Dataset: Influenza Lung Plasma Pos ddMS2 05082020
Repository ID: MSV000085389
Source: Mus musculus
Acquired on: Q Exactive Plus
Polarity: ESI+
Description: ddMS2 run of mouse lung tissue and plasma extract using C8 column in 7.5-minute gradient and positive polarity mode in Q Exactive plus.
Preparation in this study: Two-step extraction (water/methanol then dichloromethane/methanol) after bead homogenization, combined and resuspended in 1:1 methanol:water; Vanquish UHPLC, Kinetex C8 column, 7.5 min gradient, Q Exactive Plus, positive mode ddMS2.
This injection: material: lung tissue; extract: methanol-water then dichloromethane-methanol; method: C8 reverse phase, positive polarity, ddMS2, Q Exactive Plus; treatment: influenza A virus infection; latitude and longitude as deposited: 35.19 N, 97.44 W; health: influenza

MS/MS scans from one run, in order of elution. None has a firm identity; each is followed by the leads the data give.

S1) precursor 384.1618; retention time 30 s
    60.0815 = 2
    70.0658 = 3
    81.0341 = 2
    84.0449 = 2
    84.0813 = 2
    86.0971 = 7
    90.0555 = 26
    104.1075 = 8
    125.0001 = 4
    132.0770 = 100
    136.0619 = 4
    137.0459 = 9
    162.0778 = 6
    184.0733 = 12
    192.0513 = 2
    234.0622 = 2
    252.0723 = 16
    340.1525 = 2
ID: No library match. Formula: undetermined. By mass alone: 104.1075 C5H14NO+, 90.0555 C3H8NO2+, 86.0971 C5H12N+.

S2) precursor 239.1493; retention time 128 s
    55.0552 = 5 (C4H7+)
    57.0343 = 5 (C3H5O+)
    57.0708 = 5 (C4H9+)
    67.0549 = 9 (C5H7+)
    81.0706 = 8 (C6H9+)
    84.0815 = 6
    86.0970 = 5
    89.0603 = 100 (C4H9O2+)
    91.0548 = 6 (C7H7+)
    95.0864 = 10 (C7H11+)
    109.1017 = 5 (C8H13+)
    125.0157 = 5
    126.0191 = 5
    133.0863 = 40 (C6H13O3+)
    134.0720 = 5
    194.0444 = 12
    222.0407 = 7
    239.1481 = 16 (C10H23O6+ (precursor))
ID: Tentatively pentaethylene glycol, OCCOCCOCCOCCOCCO (C10H22O6, [M+H]+). This scan alone may not settle the call. Estimated probability 0.56.
Possible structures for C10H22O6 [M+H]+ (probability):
pentaethylene glycol, OCCOCCOCCOCCOCCO 0.56
none of these 0.44

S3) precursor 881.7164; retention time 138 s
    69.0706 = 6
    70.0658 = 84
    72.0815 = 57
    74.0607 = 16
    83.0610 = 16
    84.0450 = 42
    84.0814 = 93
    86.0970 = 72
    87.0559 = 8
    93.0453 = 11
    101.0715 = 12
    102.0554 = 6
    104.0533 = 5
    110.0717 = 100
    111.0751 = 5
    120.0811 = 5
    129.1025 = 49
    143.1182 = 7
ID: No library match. Formula: undetermined. By mass alone: 120.0811 C8H10N+, 110.0717 C5H8N3+, 102.0554 C4H8NO2+, 101.0715 C4H9N2O+, 93.0453 C5H5N2+, 87.0559 C3H7N2O+, 86.0970 C5H12N+, 84.0814 C5H10N+, 84.0450 C4H6NO+, 83.0610 C4H7N2+, 74.0607 C3H8NO+, 72.0815 C4H10N+, 70.0658 C4H8N+, 69.0706 C5H9+. Commonly read as 110.0717 (histidine immonium), 86.0970 (leucine or isoleucine immonium), 84.0814 (lysine or pipecolate immonium), though other structures fit.

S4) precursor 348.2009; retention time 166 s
    58.0660 = 1
    67.0550 = 1
    69.0342 = 11 (C4H5O+)
    69.0707 = 1
    71.0862 = 1
    72.0814 = 3
    81.0342 = 1
    81.0705 = 2
    84.0813 = 2
    86.0970 = 1
    88.0764 = 3
    91.0548 = 1
    95.0861 = 1
    113.0601 = 100 (C6H9O2+)
    132.1022 = 1
    136.0625 = 2
    184.0736 = 3
    256.2632 = 3
ID: Likely formula C16H26O7 ([M+NH4]+, ion C16H30NO7+). Estimated probability 0.71.
Possible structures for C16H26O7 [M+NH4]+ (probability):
Tetraethylene glycol dimethacrylate, C=C(C)C(=O)OCCOCCOCCOCCOC(=O)C(=C)C 0.48
C=C(C)C(=O)OCCOC(=O)C(C)CC(CC)C(=O)OCCO 0.04
none of these 0.48

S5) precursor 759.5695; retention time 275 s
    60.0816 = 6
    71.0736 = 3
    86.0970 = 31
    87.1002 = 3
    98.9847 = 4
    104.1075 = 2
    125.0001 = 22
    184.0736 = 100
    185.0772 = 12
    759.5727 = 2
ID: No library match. Formula: undetermined. By mass alone: 86.0970 C5H12N+, 60.0816 C3H10N+.

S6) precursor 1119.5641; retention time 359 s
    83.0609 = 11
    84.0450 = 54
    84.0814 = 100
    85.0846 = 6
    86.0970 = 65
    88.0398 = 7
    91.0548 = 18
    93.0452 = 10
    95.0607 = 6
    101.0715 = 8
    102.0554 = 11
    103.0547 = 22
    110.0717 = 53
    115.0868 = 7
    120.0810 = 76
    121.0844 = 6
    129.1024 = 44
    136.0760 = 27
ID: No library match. Formula: undetermined. By mass alone: 120.0810 C8H10N+, 115.0868 C5H11N2O+, 110.0717 C5H8N3+, 103.0547 C8H7+, 102.0554 C4H8NO2+, 101.0715 C4H9N2O+, 95.0607 C5H7N2+, 93.0452 C5H5N2+, 91.0548 C7H7+, 88.0398 C3H6NO2+, 86.0970 C5H12N+, 84.0814 C5H10N+, 84.0450 C4H6NO+, 83.0609 C4H7N2+. Commonly read as 120.0810 (phenylalanine immonium), 110.0717 (histidine immonium), 91.0548 (benzyl or tropylium), though other structures fit.

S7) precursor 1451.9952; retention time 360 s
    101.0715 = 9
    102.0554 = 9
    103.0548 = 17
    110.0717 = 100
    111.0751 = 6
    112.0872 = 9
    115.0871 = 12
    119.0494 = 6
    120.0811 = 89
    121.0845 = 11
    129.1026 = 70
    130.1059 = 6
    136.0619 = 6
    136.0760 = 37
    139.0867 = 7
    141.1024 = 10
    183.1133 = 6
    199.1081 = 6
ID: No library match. Formula: undetermined. By mass alone: 129.1026 C6H13N2O+, 120.0811 C8H10N+, 115.0871 C5H11N2O+, 112.0872 C5H10N3+, 110.0717 C5H8N3+, 103.0548 C8H7+, 102.0554 C4H8NO2+, 101.0715 C4H9N2O+. Commonly read as 120.0811 (phenylalanine immonium), 110.0717 (histidine immonium), though other structures fit.
